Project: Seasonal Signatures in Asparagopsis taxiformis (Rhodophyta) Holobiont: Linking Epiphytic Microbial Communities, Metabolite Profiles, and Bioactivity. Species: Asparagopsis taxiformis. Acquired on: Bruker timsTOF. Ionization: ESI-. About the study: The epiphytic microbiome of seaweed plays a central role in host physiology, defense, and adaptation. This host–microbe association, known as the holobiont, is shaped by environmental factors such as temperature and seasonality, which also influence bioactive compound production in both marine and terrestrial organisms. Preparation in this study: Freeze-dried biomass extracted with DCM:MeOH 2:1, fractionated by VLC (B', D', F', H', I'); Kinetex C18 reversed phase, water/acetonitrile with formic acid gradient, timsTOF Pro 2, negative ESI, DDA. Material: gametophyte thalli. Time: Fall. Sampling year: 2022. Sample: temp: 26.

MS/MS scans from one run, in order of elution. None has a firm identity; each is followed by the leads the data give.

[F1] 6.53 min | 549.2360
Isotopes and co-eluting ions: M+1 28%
339.0374 : 606 <C9H16NaO10S->; 300.0439 : 1305; 299.0443 : 9999 <C9H15O9S->; 246.9884 : 485; 219.0362 : 401 <C4H11O10->
Result: Likely the lipid SQMG 14:0 (C23H44O11S, [M+Na-2H]-). This ion alone may not settle the call. (p = 0.77)

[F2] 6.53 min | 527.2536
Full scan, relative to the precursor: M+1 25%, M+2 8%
527.2528 : 9999 <C23H43O11S- precursor>; 299.0463 : 281; 225.0076 : 771 <C6H9O7S->; 164.9873 : 142 <C4H5O5S->; 164.9800 : 118
Result: Tentatively the lipid SQMG 14:0 (C23H44O11S, [M-H]-). This scan alone may not settle the call. (p = 0.63)

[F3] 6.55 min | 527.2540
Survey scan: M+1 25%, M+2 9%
527.2535 : 9999 <C23H43O11S- precursor>; 299.0471 : 196; 228.2063 : 91; 225.0072 : 677 <C6H9O7S->; 164.9869 : 125 <C4H5O5S->
Result: Tentatively the lipid SQMG 14:0 (C23H44O11S, [M-H]-). (p = 0.57)

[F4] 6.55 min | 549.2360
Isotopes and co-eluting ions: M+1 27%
301.0386 : 450 <C12H13O7S->; 300.0471 : 1067; 299.0447 : 9999 <C9H15O9S->; 107.0151 : 283
Result: Likely the lipid SQMG 14:0 (C23H44O11S, [M+Na-2H]-). This ion alone may not settle the call. (p = 0.77)

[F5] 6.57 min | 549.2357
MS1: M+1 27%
339.0391 : 665 <C11H15O10S->; 339.0278 : 373; 301.0489 : 415; 300.0501 : 1176; 299.0453 : 9999 <C9H15O9S->; 182.9952 : 197
Result: Likely the lipid SQMG 14:0 (C23H44O11S, [M+Na-2H]-). This ion alone may not settle the call. (p = 0.77)

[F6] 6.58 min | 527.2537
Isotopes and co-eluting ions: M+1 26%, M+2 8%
527.2535 : 9999 <C23H43O11S- precursor>; 400.8802 : 66; 300.0462 : 78; 299.0497 : 109; 227.2007 : 89; 226.0106 : 125; 225.0304 : 65; 225.0084 : 793 <C6H9O7S->; 152.9860 : 94 <C3H5O5S->
Result: Tentatively the lipid SQMG 14:0 (C23H44O11S, [M-H]-). (p = 0.54)

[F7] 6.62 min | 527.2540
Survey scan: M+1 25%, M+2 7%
527.2537 : 9999 <C23H43O11S- precursor>; 299.0445 : 146 <C9H15O9S->; 225.0085 : 512 <C6H9O7S->; 164.9871 : 123 <C4H5O5S->
Result: Tentatively the lipid SQMG 14:0 (C23H44O11S, [M-H]-). (p = 0.57)

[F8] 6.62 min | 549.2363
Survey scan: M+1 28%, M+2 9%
478.1076 : 131; 339.0359 : 580 <C9H16NaO10S->; 301.0430 : 389; 300.0474 : 687; 299.0447 : 9999 <C9H15O9S->; 204.9794 : 184
Result: Likely the lipid SQMG 14:0 (C23H44O11S, [M+Na-2H]-). This ion alone may not settle the call. (p = 0.77)
